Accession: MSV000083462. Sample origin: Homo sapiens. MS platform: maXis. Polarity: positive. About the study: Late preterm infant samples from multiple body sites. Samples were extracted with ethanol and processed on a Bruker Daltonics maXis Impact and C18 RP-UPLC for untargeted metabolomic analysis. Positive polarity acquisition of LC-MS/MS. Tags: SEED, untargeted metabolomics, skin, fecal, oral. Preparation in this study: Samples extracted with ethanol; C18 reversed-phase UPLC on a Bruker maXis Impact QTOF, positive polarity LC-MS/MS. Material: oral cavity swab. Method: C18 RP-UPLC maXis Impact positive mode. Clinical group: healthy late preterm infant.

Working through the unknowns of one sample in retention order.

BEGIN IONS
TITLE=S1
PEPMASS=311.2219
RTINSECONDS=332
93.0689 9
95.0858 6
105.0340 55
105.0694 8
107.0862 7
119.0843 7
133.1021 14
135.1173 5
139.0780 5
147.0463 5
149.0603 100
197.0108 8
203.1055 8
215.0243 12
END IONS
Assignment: Tentative composition C18H31O4+.
Assigned peaks: 93.0689 C7H9+; 95.0858 C7H11+; 105.0340 C7H5O+; 105.0694 C8H9+; 107.0862 C8H11+; 119.0843 C9H11+; 133.1021 C10H13+; 135.1173 C10H15+; 149.0603 C9H9O2+

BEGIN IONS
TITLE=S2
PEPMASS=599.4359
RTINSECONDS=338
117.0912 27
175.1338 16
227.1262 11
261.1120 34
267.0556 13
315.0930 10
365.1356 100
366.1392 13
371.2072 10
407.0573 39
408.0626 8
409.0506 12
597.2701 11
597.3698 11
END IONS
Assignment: Tentative composition C30H63O11+. Some main peaks are unassigned, so the spectrum may be mixed.

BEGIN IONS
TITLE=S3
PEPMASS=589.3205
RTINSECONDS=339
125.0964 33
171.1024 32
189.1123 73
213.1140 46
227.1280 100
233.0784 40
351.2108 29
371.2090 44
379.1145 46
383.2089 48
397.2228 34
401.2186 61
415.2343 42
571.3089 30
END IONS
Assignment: Tentative composition C29H49O12+.
Assigned peaks: 125.0964 C8H13O+; 171.1024 C9H15O3+; 189.1123 C9H17O4+; 213.1140 C11H17O4+; 227.1280 C12H19O4+; 371.2090 C19H31O7+; 383.2089 C20H31O7+; 397.2228 C21H33O7+; 401.2186 C20H33O8+; 415.2343 C21H35O8+; 571.3089 C29H47O11+ loss of H2O

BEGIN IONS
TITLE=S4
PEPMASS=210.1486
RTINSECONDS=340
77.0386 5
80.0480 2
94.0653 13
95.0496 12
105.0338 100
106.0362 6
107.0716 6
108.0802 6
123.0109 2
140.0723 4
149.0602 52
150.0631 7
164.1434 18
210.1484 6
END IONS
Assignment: Tentative composition C12H20NO2+.
Assigned peaks: 77.0386 C6H5+; 94.0653 C6H8N+; 95.0496 C6H7O+; 105.0338 C7H5O+; 108.0802 C7H10N+; 164.1434 C11H18N+ loss of CH2O2; 210.1484 C12H20NO2+ (precursor)

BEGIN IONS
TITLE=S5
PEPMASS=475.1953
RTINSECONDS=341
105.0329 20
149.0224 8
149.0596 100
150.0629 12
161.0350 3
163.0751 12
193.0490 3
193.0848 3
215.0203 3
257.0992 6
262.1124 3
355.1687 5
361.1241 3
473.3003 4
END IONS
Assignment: Ion C25H31O9+, likely [M+H]+ of C25H30O9; structure open. Likely class: Benzene and substituted derivatives. Another ion of the same compound would help confirm this.
Assigned peaks: 105.0329 C7H5O+; 149.0224 C8H5O3+; 149.0596 C9H9O2+; 163.0751 C10H11O2+; 257.0992 C19H13O+

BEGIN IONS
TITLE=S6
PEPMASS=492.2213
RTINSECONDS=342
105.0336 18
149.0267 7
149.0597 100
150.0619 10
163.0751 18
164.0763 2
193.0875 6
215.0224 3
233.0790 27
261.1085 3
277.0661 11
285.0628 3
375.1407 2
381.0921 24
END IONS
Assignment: Ion C25H34NO9+, likely [M+NH4]+ of C25H30O9; structure open. Likely class: Benzene and substituted derivatives. Another ion of the same compound would help confirm this.
Assigned peaks: 105.0336 C7H5O+; 149.0597 C9H9O2+; 163.0751 C10H11O2+; 193.0875 C11H13O3+; 233.0790 C13H13O4+

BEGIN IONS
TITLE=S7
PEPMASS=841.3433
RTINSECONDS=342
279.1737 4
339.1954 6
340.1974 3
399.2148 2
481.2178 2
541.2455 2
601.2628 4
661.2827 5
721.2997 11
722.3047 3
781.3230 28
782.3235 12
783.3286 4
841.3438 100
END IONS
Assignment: Neutral losses: C2H4O2 to 781.3230, C6H12O6 to 661.2827. No confident formula. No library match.

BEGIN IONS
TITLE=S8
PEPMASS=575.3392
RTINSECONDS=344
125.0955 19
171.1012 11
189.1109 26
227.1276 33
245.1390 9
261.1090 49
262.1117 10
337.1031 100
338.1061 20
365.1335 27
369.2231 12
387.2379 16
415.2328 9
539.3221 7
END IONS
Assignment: Tentative composition C29H51O11+. Some main peaks are unassigned, so the spectrum may be mixed.

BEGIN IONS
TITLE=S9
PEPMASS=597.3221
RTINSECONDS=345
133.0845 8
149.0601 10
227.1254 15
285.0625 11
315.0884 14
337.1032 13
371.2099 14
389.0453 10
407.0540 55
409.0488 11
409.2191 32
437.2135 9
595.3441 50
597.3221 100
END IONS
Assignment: Composition C29H50NaO11+; not identified further. This scan alone may not settle the call.

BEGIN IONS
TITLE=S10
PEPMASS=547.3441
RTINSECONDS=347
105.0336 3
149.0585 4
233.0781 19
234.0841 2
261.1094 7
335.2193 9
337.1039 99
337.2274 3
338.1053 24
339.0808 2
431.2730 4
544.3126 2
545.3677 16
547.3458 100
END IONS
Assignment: Tentative composition C28H51O10+. This scan alone may not settle the call. Some main peaks are unassigned, so the spectrum may be mixed.

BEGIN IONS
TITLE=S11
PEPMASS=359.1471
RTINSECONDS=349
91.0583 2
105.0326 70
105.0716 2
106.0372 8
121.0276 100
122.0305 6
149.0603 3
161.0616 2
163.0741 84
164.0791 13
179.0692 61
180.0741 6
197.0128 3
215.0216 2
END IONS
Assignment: Ion C20H23O6+, likely [M+H]+ of C20H22O6; structure open. Likely class: Benzene and substituted derivatives. This scan alone may not settle the call.
Assigned peaks: 105.0326 C7H5O+; 121.0276 C7H5O2+; 163.0741 C10H11O2+; 179.0692 C10H11O3+

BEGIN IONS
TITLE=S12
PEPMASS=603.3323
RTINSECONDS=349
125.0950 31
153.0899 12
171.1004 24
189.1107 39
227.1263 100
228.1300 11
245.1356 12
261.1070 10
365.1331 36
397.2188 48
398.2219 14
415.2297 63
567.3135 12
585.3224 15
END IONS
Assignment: Tentative composition C30H51O12+.
Assigned peaks: 125.0950 C8H13O+; 153.0899 C9H13O2+; 171.1004 C9H15O3+; 189.1107 C9H17O4+; 227.1263 C12H19O4+; 245.1356 C19H17+; 397.2188 C21H33O7+; 415.2297 C21H35O8+; 567.3135 C30H47O10+ loss of 2 H2O; 585.3224 C30H49O11+ loss of H2O

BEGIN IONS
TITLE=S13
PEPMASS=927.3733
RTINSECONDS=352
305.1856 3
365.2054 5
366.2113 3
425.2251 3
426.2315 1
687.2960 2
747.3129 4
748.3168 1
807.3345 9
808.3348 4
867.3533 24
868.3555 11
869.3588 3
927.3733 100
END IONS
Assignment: Neutral losses: C2H4O2 to 867.3533, C6H12O6 to 747.3129. No confident formula. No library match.

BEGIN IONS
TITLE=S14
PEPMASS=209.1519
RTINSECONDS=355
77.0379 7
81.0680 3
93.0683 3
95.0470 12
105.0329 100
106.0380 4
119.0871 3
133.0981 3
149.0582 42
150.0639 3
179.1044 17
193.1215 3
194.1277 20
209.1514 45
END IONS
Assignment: Ion C13H21O2+, likely [M+H]+ of C13H20O2; structure open. This scan alone may not settle the call.
Assigned peaks: 77.0379 C6H5+; 105.0329 C7H5O+

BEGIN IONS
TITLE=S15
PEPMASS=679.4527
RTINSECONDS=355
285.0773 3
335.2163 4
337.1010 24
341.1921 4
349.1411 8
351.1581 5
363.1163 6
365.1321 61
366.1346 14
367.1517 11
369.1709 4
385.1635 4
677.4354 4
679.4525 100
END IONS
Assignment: Tentative formulas, best first: C35H68O10P+ 0.09. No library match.

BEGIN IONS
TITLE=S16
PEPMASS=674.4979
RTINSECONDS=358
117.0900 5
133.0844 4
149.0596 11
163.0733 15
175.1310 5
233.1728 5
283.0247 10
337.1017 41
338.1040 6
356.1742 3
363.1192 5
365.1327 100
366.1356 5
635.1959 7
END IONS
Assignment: Tentative composition C33H72NO12+.

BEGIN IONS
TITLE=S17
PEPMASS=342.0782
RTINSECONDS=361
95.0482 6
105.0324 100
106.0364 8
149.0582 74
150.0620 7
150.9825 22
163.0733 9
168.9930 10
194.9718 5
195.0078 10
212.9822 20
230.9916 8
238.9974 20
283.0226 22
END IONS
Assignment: No confident formula. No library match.

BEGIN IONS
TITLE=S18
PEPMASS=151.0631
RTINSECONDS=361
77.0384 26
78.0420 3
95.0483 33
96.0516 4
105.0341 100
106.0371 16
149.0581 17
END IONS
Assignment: Ion C6H7N4O+, likely [M+H]+ of C6H6N4O; structure open. This scan alone may not settle the call.

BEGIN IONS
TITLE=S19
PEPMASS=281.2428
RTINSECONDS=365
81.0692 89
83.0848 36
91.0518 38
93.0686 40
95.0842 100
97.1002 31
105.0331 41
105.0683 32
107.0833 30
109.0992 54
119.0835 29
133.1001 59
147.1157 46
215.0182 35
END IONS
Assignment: No confident formula. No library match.

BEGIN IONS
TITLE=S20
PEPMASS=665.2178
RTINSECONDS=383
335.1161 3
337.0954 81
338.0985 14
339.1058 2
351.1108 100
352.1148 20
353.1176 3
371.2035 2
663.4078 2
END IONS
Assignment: Tentative formulas, best first: C42H33O8+ 0.10. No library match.

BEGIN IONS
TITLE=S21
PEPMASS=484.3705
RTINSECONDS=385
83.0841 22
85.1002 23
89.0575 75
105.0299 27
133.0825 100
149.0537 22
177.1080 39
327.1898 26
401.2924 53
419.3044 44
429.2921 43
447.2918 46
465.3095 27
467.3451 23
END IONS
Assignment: Neutral losses: NH3 to 467.3451. Low-mass fragments fit 85.1002 C6H13+, 83.0841 C6H11+. No confident formula. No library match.

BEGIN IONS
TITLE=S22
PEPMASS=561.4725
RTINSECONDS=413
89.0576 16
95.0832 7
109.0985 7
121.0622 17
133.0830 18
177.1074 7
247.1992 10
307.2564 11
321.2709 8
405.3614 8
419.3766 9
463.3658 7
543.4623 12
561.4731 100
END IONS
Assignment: Neutral losses: H2O to 543.4623. No confident formula. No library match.

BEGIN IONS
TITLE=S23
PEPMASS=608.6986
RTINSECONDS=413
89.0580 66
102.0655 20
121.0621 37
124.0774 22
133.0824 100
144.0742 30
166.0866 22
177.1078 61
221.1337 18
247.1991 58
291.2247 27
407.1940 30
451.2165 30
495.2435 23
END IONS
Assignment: Low-mass fragments fit 89.0580 C4H9O2+. No confident formula. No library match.

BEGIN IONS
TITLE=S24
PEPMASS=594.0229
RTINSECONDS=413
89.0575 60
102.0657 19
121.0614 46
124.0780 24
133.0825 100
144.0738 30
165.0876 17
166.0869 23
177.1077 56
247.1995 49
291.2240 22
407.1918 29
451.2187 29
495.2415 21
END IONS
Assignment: No confident formula. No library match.

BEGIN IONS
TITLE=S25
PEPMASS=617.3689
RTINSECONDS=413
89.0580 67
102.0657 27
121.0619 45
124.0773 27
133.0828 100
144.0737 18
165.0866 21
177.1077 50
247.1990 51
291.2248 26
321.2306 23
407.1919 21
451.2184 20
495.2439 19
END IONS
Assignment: Low-mass fragments fit 89.0580 C4H9O2+. No confident formula. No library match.

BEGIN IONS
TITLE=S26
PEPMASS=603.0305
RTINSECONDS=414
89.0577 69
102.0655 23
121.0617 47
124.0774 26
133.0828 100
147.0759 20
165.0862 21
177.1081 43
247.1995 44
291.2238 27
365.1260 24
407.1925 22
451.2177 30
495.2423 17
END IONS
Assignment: No confident formula. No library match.

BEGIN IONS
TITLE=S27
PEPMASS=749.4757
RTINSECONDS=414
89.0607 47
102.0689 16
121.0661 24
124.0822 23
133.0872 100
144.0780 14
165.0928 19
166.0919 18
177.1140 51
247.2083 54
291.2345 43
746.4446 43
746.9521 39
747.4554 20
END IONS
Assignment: Low-mass fragments fit 89.0607 C4H9O2+. No confident formula. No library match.

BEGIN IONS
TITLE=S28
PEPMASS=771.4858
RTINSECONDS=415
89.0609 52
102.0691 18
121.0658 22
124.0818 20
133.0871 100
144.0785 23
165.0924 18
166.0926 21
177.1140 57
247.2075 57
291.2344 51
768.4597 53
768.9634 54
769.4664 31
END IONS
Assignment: Low-mass fragments fit 89.0609 C4H9O2+. No confident formula. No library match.

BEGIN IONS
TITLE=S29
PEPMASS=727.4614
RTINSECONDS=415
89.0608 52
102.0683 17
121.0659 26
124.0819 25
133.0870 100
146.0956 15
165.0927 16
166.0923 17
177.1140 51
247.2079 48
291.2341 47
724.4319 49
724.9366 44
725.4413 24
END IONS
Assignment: Low-mass fragments fit 89.0608 C4H9O2+. No confident formula. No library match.
